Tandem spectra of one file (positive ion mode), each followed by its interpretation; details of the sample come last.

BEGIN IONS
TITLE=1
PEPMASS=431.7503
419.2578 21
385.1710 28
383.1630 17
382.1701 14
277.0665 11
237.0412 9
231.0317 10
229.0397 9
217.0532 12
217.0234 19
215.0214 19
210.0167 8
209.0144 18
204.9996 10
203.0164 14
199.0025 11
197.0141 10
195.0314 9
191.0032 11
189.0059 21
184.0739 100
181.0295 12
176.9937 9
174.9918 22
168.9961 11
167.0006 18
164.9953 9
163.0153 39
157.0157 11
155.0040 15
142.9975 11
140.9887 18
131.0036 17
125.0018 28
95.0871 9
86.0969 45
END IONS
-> Small ions: 142.9975 C5H3O5+, 86.0969 C5H12N+. Formula: undetermined. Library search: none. Observed at 14.7 min.

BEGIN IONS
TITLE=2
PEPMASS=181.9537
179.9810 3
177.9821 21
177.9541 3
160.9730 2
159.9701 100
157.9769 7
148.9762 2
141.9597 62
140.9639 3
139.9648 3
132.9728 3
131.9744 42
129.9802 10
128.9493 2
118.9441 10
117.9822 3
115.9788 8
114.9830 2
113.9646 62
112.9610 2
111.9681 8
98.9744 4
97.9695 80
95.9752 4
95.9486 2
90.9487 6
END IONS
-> Reads as inorganic or metal-containing ion. Estimated probability 0.80. Observed at 15.0 min.

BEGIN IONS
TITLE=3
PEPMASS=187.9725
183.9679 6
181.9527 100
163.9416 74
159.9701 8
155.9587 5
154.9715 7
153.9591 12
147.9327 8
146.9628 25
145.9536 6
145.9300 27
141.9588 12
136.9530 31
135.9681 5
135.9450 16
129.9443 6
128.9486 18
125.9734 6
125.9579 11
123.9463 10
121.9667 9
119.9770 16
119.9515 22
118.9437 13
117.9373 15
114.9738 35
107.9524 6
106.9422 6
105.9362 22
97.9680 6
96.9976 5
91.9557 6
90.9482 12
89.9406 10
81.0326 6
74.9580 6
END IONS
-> Reads as inorganic or metal-containing ion. Estimated probability 0.80. Observed at 15.0 min.

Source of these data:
Organism: Mus musculus
Instrument: Bruker impact HD (Q-TOF)
Preparation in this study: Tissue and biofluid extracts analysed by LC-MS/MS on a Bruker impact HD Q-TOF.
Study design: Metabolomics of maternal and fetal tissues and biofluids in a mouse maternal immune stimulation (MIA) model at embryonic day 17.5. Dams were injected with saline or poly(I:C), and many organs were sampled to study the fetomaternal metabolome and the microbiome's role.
Material: serum
Treatment: poly(I:C) (maternal immune stimulation)
Time: embryonic day 17.5
Title: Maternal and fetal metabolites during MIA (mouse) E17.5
Tags: Microbiome, pregnancy, fetomaternal
MassIVE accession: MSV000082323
